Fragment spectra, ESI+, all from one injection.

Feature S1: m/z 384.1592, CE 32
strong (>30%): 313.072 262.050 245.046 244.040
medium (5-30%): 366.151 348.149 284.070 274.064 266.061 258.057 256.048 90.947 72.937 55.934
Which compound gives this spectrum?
Probably not a sample metabolite as such: iron adduct ion, FeC18H32O5+. Estimated probability 0.64. Elutes at 13.3 min.

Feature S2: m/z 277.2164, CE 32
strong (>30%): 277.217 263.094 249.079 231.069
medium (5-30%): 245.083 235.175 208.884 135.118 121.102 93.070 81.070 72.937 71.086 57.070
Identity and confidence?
Composition C18H29O2+; not identified further. Much of the strong signal is not assigned to this ion. The spectrum may be mixed. Elutes at 13.3 min.

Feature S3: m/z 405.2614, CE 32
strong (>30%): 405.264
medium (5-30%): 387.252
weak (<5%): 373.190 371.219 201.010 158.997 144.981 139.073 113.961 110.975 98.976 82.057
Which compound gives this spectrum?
Ion C22H38NaO5+, likely [M+Na]+ of C22H38O5; structure open. Elutes at 13.3 min.

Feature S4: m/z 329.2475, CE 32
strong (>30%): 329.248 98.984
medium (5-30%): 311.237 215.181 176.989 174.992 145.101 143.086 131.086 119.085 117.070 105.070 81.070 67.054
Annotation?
Composition C22H33O2+; not identified further. Elutes at 13.3 min.

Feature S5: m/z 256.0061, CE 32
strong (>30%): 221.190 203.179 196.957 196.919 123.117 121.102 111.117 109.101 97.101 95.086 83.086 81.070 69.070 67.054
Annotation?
Likely inorganic or metal-containing ion. This scan alone may not settle the call. Estimated probability 0.78. The spectrum may be mixed. Elutes at 13.3 min.

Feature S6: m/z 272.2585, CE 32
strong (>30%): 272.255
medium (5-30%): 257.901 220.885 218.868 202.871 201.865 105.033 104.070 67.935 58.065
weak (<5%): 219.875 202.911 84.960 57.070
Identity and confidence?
Small ions: 104.070 C4H10NO2+, 58.065 C3H8N+, 57.070 C4H9+. Elutes at 13.3 min.

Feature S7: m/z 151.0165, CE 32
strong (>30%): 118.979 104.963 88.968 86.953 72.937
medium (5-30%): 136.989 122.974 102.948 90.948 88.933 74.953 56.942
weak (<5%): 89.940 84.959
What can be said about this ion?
Likely inorganic or metal-containing ion. Estimated probability 0.80. The spectrum may be mixed. Elutes at 13.3 min.

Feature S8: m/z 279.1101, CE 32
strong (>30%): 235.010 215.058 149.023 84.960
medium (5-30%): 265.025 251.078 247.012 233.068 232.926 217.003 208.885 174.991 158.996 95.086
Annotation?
Mass differences fit C2H4 to 251.078, C2H6O to 233.068. Small ions: 95.086 C7H11+. Elutes at 13.3 min.

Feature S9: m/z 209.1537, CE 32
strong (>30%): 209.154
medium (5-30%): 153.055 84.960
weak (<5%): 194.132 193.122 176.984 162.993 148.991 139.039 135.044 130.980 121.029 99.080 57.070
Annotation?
Ion formula probably C13H21O2+. This spectrum alone may not be enough to confirm it. Elutes at 13.3 min.

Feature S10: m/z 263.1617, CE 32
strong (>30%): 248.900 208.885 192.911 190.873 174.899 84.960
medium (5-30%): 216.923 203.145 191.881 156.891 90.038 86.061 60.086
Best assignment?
Likely inorganic or metal-containing ion. Estimated probability 0.80. The spectrum may be mixed. Elutes at 13.3 min.

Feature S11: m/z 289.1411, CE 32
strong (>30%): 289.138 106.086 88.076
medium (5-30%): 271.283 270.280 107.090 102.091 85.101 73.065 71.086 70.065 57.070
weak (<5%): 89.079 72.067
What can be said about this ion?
Small ions: 106.086 C4H12NO2+, 102.091 C5H12NO+, 88.076 C4H10NO+, 85.101 C6H13+, 73.065 C4H9O+, 71.086 C5H11+, 70.065 C4H8N+, 57.070 C4H9+. Possible markers: 70.065 (proline immonium). The spectrum may be mixed. Elutes at 13.3 min.

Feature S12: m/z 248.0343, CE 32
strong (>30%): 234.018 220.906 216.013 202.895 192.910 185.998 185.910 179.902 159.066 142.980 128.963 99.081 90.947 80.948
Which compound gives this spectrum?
Likely inorganic or metal-containing ion. Estimated probability 0.80. Elutes at 13.3 min.

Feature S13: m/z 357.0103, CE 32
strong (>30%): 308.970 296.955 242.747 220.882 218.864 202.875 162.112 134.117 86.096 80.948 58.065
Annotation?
Likely inorganic or metal-containing ion. Estimated probability 0.80. The spectrum may be mixed. Elutes at 13.4 min.

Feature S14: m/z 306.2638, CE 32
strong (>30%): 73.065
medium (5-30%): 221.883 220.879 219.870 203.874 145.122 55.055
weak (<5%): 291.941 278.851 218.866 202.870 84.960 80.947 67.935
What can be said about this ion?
Small ions: 145.122 C8H17O2+, 73.065 C4H9O+, 55.055 C4H7+. Elutes at 13.4 min.

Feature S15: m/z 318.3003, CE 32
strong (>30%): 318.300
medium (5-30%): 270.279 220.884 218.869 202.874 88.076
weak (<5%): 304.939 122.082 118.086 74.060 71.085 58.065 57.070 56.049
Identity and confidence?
Ion C18H40NO3+, likely [M+H]+ of C18H39NO3; structure open. Likely class: Organonitrogen compounds. Estimated probability 0.80. Elutes at 13.4 min.
Annotated peaks: 56.049 C3H6N+; 57.070 C4H9+; 58.065 C3H8N+; 71.085 C5H11+; 74.060 C3H8NO+; 88.076 C4H10NO+; 118.086 C5H12NO2+; 122.082 C4H12NO3+; 270.279 C17H36NO+ (CH4O2 lost); 318.300 precursor
Ranked candidates for C18H39NO3 [M+H]+: N,N-bis(2-hydroxyethyl)tetradecan-1-amine oxide, CCCCCCCCCCCCCC[N+]([O-])(CCO)CCO: 0.43; something else: 0.57

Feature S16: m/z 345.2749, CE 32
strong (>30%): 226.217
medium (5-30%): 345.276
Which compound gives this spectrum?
Composition C18H37N2O4+; not identified further. This scan alone may not settle the call. Estimated probability 0.94. Elutes at 13.4 min.
Annotated peaks: 226.217 C14H28NO+; 345.276 precursor
Ranked candidates for C18H36N2O4 [M+H]+: CCCCCCCCCCCC(=O)NCCN(CCO)CC(=O)O: 0.13; something else: 0.87

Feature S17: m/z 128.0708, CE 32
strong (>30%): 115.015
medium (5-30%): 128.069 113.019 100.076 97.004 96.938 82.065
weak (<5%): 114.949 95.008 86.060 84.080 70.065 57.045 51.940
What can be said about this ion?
Composition C6H10NO2+; not identified further. This scan alone may not settle the call. Much of the strong signal is not assigned to this ion. The spectrum may be mixed. Elutes at 13.4 min.

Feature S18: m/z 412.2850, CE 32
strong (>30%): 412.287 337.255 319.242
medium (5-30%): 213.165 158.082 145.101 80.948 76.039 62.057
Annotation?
Ion formula probably C26H38NO3+. This scan alone may not settle the call. Elutes at 13.4 min.

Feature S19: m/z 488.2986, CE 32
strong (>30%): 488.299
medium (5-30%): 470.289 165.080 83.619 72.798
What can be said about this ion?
Composition C26H43NNaO6+; not identified further. This scan alone may not settle the call. Elutes at 13.4 min.

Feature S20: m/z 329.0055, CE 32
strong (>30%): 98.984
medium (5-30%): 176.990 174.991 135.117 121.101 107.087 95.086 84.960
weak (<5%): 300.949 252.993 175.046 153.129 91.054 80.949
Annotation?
Ion formula probably C9H19Cl3O4P+. What was isolated is the M+2 isotope of that ion. Estimated probability 0.75. The spectrum may be mixed. Elutes at 13.4 min.

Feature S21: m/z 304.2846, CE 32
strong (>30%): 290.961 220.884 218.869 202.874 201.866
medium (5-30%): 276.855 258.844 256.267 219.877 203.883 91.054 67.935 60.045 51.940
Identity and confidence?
Small ions: 91.054 C7H7+, 60.045 C2H6NO+. Possible markers: 91.054 (benzyl or tropylium). The spectrum may be mixed. Elutes at 13.4 min.

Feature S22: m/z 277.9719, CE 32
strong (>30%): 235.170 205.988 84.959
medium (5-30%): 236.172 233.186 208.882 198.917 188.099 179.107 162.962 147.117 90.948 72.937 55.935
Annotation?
Likely inorganic or metal-containing ion. This scan alone may not settle the call. Estimated probability 0.78. The spectrum may be mixed. Elutes at 13.4 min.

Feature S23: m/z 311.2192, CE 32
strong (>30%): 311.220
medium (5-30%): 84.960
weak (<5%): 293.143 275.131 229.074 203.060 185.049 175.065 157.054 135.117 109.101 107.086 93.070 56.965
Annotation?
Small ions: 107.086 C8H11+, 93.070 C7H9+. Elutes at 13.4 min.

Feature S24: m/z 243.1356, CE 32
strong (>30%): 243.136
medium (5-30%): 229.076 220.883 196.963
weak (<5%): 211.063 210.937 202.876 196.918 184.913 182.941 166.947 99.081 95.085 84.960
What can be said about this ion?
Small ions: 99.081 C6H11O+, 95.085 C7H11+. Elutes at 13.4 min.

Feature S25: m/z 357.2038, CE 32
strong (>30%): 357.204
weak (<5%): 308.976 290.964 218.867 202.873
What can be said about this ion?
Ion formula probably C20H30NaO4+. This scan alone may not settle the call. Elutes at 13.4 min.

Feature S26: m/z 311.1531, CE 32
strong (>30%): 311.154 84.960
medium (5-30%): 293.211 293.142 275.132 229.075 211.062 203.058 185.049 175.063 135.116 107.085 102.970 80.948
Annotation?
Small ions: 107.085 C8H11+. The spectrum may be mixed. Elutes at 13.4 min.

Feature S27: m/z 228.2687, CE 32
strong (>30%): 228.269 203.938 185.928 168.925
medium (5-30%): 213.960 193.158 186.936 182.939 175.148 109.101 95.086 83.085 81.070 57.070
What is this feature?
Ion formula probably C15H34N+. This spectrum alone may not be enough to confirm it. Much of the strong signal is not assigned to this ion. The spectrum may be mixed. Elutes at 13.4 min.

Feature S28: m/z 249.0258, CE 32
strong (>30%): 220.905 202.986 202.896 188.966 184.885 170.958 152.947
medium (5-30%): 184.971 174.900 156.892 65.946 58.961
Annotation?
Likely inorganic or metal-containing ion. Estimated probability 0.80. The spectrum may be mixed. Elutes at 13.4 min.

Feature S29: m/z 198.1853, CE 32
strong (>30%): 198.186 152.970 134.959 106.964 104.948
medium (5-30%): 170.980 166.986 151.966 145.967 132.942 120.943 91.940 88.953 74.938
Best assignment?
Likely inorganic or metal-containing ion. Estimated probability 0.80. Elutes at 13.4 min.

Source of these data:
Species: Homo sapiens
Acquired on: Thermo Q Exactive HF-X Orbitrap
Birth outcome: Not-live birth
Material: seminal plasma
Clinical group: low semen quality
Sample metadata: seminal quality: LSQ
Dataset: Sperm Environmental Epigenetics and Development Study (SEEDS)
